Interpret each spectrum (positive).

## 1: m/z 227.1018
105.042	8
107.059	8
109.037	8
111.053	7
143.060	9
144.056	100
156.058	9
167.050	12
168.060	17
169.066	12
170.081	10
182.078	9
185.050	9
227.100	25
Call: Formula: undetermined. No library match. Observed at 3.5 min.

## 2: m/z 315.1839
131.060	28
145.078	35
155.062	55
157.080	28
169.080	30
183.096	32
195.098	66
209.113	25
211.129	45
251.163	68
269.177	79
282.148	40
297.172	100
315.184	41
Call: Mass differences fit H2O to 297.172, CH2O2 to 269.177. Low-mass fragments fit 131.060 C8H7N2+. Formula: undetermined. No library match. Observed at 3.9 min.

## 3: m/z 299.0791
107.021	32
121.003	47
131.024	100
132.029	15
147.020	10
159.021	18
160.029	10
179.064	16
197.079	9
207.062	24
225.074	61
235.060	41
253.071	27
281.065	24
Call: Tentative formulas, best first: C14H11N4O4+ 0.11. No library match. Observed at 1.8 min.

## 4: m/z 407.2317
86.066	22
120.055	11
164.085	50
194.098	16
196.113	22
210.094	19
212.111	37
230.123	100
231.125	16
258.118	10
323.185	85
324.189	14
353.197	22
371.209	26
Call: Mass differences fit 2 H2O to 371.209. Low-mass fragments fit 120.055 C6H6N3+. Formula: undetermined. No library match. Observed at 2.4 min.

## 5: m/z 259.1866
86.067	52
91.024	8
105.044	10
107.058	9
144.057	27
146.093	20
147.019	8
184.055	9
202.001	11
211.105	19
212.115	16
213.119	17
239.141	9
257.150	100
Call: Formula: undetermined. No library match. Observed at 3.1 min.

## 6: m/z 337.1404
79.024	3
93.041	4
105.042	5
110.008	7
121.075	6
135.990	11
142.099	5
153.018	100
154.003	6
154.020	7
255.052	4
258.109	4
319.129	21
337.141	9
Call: Mass differences fit H2O to 319.129. Tentative formulas, best first: C16H21N2O6+ 0.84. Top candidate: [M+H]+ of C16H20N2O6. If C16H21N2O6+: main product ions: 319.129 C16H19N2O5+, 153.018 C7H5O4+, 121.075 C7H9N2+, 110.008 CH4NO5+. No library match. Observed at 2.8 min.

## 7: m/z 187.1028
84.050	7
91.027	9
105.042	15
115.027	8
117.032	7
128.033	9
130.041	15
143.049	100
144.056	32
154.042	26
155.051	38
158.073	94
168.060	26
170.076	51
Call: Mass differences fit NH3 to 170.076. Formula: undetermined. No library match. Observed at 2.6 min.

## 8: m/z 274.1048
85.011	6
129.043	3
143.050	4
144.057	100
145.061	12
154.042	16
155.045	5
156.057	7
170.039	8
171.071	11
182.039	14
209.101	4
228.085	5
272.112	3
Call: Tentative formulas, best first: C11H20N3OS2+ 0.32; C10H16N3O6+ 0.09; C13H21ClNOS+ 0.08. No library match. Observed at 1.9 min.

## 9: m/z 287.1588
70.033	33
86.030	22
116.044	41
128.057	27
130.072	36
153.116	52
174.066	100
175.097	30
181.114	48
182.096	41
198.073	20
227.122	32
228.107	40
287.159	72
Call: Formula: undetermined. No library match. Observed at 2.5 min.

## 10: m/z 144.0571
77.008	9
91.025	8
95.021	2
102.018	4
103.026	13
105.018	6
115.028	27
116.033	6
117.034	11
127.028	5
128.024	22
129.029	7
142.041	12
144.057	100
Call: Formula: undetermined. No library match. Observed at 2.4 min.

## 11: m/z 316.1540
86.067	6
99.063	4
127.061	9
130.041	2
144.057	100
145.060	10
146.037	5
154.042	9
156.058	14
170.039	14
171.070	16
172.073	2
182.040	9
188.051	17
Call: Tentative composition C18H22NO4+. This scan alone may not settle the call. Observed at 2.8 min.
Fragment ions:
  m/z 144.057 C10H8O+•

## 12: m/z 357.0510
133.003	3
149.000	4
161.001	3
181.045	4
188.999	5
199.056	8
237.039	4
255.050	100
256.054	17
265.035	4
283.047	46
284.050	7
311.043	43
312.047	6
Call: Tentative formulas, best first: C12H13N4O7S+ 0.52. Top candidate: [M+H]+ of C12H12N4O7S. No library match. Observed at 2.9 min.

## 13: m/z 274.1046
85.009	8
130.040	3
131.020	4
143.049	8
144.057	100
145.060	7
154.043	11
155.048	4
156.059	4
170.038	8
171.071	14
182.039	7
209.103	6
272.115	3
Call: Tentative formulas, best first: C11H20N3OS2+ 0.54; C10H16N3O6+ 0.19. Top candidate: [M+H]+ of C11H19N3OS2. If C11H20N3OS2+: fragments: 182.039 C7H8N3OS+, 170.038 C6H8N3OS+, 156.059 C6H10N3S+, 154.043 C6H8N3S+, 143.049 C10H7O+. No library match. Observed at 1.9 min.

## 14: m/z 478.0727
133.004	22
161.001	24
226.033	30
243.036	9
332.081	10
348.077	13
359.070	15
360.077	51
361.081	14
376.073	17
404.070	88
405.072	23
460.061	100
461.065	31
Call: Mass differences fit H2O to 460.061, C2H2O3 to 404.070. Tentative formulas, best first: C20H14F2N3O9+ 0.20. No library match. Observed at 2.6 min.

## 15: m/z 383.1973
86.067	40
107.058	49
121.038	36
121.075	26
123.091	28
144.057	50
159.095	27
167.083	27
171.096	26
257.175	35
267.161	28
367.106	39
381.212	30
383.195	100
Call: C22H27N2O4+; most likely C22H26N2O4 as [M+H]+. No structure assigned. Observed at 3.8 min.

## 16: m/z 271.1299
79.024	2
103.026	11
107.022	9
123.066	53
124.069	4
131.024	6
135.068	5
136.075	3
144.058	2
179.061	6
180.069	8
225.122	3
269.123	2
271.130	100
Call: Tentative formulas, best first: C12H19N2O5+ 0.67. Top candidate: [M+H]+ of C12H18N2O5. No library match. Observed at 2.7 min.

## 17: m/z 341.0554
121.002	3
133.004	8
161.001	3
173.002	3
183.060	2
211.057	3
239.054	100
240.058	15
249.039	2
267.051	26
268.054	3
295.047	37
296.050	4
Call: Tentative formulas, best first: C13H14N2O7P+ 0.17. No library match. Observed at 3.1 min.

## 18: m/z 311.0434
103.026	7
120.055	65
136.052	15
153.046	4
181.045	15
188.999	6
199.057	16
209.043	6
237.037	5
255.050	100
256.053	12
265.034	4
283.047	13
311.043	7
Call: Mass differences fit CO to 283.047. Low-mass fragments fit 120.055 C6H6N3+. Formula: undetermined. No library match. Observed at 2.9 min.

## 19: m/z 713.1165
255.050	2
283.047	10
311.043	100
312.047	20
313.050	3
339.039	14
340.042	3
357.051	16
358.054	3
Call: Tentative formulas, best first: C24H29N2O23+ 0.10. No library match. Observed at 2.9 min.

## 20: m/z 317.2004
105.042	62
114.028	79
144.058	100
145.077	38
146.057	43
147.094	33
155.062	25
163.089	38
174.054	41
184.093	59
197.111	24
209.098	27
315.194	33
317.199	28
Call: Formula: undetermined. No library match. Observed at 3.7 min.

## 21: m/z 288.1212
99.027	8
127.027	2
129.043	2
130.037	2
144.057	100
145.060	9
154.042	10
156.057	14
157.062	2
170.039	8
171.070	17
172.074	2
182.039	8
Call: Tentative formulas, best first: C9H23NO7P+ 0.25. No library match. Observed at 1.9 min.

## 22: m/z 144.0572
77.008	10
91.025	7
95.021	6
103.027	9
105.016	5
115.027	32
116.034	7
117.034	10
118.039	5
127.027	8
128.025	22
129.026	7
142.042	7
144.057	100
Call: Formula: undetermined. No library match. Observed at 2.4 min.

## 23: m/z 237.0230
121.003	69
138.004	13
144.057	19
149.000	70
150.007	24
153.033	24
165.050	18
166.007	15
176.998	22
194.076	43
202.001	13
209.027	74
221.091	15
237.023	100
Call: Mass differences fit CO to 209.027. Formula: undetermined. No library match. Observed at 3.0 min.

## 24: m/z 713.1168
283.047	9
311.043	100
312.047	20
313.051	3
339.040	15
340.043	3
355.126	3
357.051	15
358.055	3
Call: Tentative formulas, best first: C24H29N2O23+ 0.10. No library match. Observed at 3.0 min.

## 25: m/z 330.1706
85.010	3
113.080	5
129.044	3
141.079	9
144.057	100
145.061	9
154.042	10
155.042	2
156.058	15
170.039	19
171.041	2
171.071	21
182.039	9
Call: Tentative composition C19H24NO4+. Observed at 3.0 min.
Fragment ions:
  m/z 144.057 C10H8O+•

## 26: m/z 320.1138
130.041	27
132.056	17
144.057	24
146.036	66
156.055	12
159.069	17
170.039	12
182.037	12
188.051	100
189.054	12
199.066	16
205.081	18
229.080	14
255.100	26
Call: Low-mass fragments fit 156.055 C9H6N3+, 132.056 C7H6N3+. Formula: undetermined. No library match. Observed at 2.0 min.

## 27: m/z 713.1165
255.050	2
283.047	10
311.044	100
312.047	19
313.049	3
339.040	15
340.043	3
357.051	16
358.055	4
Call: Tentative formulas, best first: C24H29N2O23+ 0.11. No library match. Observed at 2.9 min.

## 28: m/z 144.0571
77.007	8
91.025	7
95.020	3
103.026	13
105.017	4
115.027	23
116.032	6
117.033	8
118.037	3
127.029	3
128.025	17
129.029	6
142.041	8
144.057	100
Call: Mass differences fit NH3 to 127.029. Formula: undetermined. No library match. Observed at 2.3 min.

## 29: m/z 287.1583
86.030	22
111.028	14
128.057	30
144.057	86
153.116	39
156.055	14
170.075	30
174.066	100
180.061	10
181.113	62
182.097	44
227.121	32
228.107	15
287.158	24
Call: Formula: undetermined. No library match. Observed at 2.6 min.

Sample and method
Species named by the depositors: Several mushrooms species
Instrument: impact HD
Setting: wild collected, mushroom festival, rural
Material: mushroom fruiting body tissue
Extract: methanol
Project: Mount Pisgah Mushrooms 2019 Samples
